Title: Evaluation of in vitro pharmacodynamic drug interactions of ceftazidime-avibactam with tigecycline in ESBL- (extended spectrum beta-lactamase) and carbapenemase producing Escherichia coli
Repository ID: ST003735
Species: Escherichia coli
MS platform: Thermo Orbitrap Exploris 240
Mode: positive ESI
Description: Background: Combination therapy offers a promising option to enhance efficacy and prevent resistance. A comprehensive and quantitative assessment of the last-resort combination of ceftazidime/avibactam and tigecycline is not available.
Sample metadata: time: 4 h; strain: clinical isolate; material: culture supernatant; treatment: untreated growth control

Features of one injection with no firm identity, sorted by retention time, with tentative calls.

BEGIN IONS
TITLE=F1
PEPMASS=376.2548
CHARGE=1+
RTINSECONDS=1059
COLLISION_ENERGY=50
52.6423 8
53.1735 8
84.0806 100 C5H10N+
129.1018 54 C6H13N2O+
228.4022 30
228.4341 25
301.6940 8
END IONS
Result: Ion formula probably C16H34N5O5+. Confidence 0.56.
Ranked candidates for C16H33N5O5 [M+H]+: Lys-Lys-Thr, CC(O)C(NC(=O)C(CCCCN)NC(=O)C(N)CCCCN)C(=O)O 37%; lysylthreonyllysine, CC(O)C(NC(=O)C(N)CCCCN)C(=O)NC(CCCCN)C(=O)O 5%; threonyllysyllysine, CC(O)C(N)C(=O)NC(CCCCN)C(=O)NC(CCCCN)C(=O)O 3%; none of these 55%

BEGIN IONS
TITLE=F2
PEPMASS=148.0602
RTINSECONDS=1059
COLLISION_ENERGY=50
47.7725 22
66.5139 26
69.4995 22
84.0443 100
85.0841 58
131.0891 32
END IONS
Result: Likely formula C5H9NO4 ([M+H]+, ion C5H10NO4+). Some main peaks are unassigned, so the spectrum may be mixed. The spectrum may be mixed.

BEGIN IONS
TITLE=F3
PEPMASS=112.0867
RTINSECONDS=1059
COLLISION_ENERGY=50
47.9541 26
70.0648 33 C4H8N+ loss of CH2N2
95.0604 100 C5H7N2+ loss of NH3
112.0868 65 C5H10N3+ precursor
END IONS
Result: Likely formula C5H9N3 ([M+H]+, ion C5H10N3+). Confidence 0.84.
Ranked candidates for C5H9N3 [M+H]+: Betazole, NCCc1ccn[nH]1 34%; none of these 66%

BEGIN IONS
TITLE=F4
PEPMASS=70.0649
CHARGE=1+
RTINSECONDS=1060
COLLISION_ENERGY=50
41.0384 1 C3H5+ loss of CH3N
43.0541 1 C3H7+ loss of HCN
68.0493 1
70.0650 100 C4H8N+ precursor
END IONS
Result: Ion formula C4H8N+; adduct and structure open. Confidence 0.99.

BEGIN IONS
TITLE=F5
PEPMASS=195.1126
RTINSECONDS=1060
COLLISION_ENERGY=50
58.2816 37
70.0649 100 C4H8N+ loss of C6H7NO2
98.0599 97 C5H8NO+ loss of C5H7NO
123.9801 39
146.2829 38
END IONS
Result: Ion formula C10H15N2O2+; adduct and structure open. Confidence 0.96. The spectrum may be mixed.

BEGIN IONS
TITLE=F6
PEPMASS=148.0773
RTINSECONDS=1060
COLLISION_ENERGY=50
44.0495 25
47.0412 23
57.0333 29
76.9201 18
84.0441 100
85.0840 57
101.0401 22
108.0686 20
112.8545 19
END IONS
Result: By mass alone: 57.0333 C3H5O+, 44.0495 C2H6N+. The spectrum may be mixed.

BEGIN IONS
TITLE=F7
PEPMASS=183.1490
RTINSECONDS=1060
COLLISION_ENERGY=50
70.0651 100 C4H8N+ loss of C6H11NO
72.0291 59
72.0806 86 C4H10N+ loss of C6H9NO
181.0048 71
END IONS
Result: Likely formula C10H18N2O ([M+H]+, ion C10H19N2O+). Class: Carboxylic acids and derivatives. Confidence 0.86. The spectrum may be mixed.

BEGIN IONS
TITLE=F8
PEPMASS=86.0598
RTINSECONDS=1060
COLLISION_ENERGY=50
41.0385 35 C3H5+ loss of CH3NO
43.0541 33 C3H7+ loss of HNCO
44.0494 100 C2H6N+ loss of C2H2O
57.0572 4
58.0650 5 C3H8N+ loss of CO
69.0335 4 C4H5O+ loss of NH3
69.0697 48
86.0597 10 C4H8NO+ precursor
END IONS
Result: Likely formula C4H7NO ([M+H]+, ion C4H8NO+). Confidence 0.90. The spectrum may be mixed.
Ranked candidates for C4H7NO [M+H]+: pyrrolidin-3-one, O=C1CCNC1 10%; 2-methylazetidin-3-one, CC1NCC1=O 3%; none of these 87%
